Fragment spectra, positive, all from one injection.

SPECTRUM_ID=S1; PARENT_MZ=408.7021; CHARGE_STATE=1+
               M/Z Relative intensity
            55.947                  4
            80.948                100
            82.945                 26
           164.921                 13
Reads as inorganic or metal-containing ion. Elutes at 0.7 min.

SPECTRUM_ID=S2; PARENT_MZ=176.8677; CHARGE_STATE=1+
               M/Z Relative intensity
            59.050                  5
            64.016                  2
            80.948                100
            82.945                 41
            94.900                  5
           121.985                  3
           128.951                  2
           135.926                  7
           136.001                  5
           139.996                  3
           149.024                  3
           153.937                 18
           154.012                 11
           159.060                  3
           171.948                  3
Reads as inorganic or metal-containing ion. Elutes at 0.7 min.

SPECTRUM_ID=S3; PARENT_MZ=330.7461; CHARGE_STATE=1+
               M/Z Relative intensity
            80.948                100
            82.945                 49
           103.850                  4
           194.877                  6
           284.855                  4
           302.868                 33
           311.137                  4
Reads as inorganic or metal-containing ion. Elutes at 0.7 min.

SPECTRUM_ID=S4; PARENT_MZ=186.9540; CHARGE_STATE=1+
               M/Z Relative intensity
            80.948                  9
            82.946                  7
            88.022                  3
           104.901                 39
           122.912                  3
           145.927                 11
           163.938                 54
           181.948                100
Reads as inorganic or metal-containing ion. Elutes at 0.7 min.

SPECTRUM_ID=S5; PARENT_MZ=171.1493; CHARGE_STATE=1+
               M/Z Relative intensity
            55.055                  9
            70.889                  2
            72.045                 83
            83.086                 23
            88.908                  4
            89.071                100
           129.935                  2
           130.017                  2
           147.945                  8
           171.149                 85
C9H19N2O+; most likely C9H18N2O as [M+H]+. No structure assigned. Elutes at 0.7 min.
Peaks:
- 171.149 precursor
- 89.071 C3H9N2O+
- 83.086 C6H11+
- 72.045 C3H6NO+
- 55.055 C4H7+
Candidates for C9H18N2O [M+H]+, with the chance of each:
- 3-Cyclohexyl-1,1-dimethylurea, CN(C)C(=O)NC1CCCCC1 (14%)
- not listed (86%)

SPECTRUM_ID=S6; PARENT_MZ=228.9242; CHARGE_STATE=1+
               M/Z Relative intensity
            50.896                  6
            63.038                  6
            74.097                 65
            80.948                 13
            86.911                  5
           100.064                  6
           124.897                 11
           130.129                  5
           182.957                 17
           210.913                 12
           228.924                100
Reads as inorganic or metal-containing ion. This scan alone may not settle the call. Elutes at 0.7 min.

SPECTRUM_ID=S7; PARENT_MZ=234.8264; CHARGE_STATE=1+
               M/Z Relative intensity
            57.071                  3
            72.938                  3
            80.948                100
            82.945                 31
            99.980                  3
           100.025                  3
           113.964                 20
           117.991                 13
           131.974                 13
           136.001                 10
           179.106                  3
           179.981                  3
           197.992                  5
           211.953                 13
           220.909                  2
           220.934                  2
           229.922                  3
Reads as inorganic or metal-containing ion. Elutes at 0.8 min.

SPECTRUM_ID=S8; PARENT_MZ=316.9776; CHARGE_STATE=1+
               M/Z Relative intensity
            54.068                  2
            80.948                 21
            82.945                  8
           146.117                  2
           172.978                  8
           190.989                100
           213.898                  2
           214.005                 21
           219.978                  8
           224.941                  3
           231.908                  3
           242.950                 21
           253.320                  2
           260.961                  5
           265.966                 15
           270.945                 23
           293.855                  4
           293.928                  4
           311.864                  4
Reads as inorganic or metal-containing ion. Elutes at 0.8 min.

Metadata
Source given for the study: environmental samples
Mass spectrometer: Q Exactive
Material: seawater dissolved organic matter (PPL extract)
Setting: shipboard incubation experiment
Method: LC-MS/MS positive mode, Q Exactive
Dataset: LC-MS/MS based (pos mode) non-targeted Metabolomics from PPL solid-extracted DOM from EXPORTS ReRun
